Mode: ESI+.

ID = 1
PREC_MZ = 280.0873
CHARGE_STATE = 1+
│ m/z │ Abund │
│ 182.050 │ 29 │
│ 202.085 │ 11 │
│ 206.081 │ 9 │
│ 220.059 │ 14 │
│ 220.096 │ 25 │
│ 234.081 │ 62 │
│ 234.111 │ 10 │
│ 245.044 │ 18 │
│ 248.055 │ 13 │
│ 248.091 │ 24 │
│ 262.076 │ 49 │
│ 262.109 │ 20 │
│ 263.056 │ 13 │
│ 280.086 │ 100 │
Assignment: Tentative composition C11H14N5O2S+. Eluted at 3.5 min.
Possible structures for C11H13N5O2S [M+H]+ (probability): CSc1nc(NCC=C(C)C(=O)O)c2[nH]cnc2n1 (in silico), p=0.11; other, p=0.89

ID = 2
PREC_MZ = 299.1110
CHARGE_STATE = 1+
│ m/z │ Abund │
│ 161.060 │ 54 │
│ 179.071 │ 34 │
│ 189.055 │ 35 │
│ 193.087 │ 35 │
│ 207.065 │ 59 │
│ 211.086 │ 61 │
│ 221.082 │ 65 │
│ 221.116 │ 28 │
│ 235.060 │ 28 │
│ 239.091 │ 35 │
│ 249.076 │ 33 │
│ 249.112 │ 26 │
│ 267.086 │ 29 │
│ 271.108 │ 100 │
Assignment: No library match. No confident formula. Neutral losses: CH4O to 267.086, C2H4O2 to 239.091. Eluted at 3.6 min.

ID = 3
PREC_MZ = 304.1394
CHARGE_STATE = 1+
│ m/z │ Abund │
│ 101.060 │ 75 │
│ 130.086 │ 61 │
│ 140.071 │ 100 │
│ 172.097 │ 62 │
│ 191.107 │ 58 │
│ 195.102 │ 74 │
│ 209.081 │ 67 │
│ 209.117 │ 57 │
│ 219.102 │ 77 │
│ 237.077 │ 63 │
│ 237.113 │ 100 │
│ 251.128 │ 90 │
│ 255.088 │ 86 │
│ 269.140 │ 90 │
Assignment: Tentative composition C13H22NO7+. Eluted at 3.6 min.

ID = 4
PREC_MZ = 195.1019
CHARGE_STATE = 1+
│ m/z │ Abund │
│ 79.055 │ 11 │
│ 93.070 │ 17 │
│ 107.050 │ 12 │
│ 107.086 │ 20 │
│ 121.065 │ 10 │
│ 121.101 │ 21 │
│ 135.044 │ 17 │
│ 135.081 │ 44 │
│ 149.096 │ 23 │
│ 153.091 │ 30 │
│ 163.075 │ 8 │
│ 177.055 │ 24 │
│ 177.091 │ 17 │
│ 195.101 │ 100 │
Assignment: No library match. No confident formula. Neutral losses: C2H2O to 153.091, CH2O2 to 149.096, C2H4O2 to 135.081, C2H2O3 to 121.101. By mass alone: 121.101 C9H13+, 107.086 C8H11+, 93.070 C7H9+. Eluted at 3.7 min.

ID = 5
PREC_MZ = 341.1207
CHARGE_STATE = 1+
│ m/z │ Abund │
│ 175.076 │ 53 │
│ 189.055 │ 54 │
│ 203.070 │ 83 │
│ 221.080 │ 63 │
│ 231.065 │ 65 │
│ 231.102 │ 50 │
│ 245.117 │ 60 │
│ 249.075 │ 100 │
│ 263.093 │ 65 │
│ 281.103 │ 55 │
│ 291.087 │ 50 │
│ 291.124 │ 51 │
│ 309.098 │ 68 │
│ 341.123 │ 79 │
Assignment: Likely formula C16H20O8 ([M+H]+, ion C16H21O8+). Eluted at 3.8 min.

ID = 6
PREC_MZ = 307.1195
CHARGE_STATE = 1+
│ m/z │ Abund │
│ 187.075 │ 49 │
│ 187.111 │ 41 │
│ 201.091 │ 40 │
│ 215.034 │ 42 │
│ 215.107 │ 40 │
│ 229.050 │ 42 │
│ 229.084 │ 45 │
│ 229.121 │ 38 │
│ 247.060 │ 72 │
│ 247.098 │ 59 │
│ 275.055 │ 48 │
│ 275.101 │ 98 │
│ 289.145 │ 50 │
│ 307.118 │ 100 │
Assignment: Composition C16H19O6+; not identified further. Possibly formed in the source. Eluted at 3.8 min.

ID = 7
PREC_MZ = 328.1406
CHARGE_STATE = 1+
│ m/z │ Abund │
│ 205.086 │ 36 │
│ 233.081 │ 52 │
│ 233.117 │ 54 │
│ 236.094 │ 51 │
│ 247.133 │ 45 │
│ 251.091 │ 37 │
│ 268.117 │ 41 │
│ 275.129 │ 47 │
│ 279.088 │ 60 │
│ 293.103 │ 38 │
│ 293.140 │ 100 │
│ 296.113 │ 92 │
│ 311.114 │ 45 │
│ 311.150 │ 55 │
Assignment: Composition C15H22NO7+; not identified further. Eluted at 3.8 min.

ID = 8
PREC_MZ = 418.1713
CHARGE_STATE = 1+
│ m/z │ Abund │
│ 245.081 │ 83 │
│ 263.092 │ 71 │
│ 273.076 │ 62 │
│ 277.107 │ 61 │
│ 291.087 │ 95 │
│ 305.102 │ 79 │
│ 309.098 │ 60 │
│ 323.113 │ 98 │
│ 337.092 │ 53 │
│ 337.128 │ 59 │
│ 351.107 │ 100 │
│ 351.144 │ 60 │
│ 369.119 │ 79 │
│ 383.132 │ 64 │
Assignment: Likely formula C18H24O10 ([M+NH4]+, ion C18H28NO10+). Eluted at 3.8 min.

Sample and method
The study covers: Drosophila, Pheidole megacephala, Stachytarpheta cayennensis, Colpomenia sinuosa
MS platform: Q Exactive
Method: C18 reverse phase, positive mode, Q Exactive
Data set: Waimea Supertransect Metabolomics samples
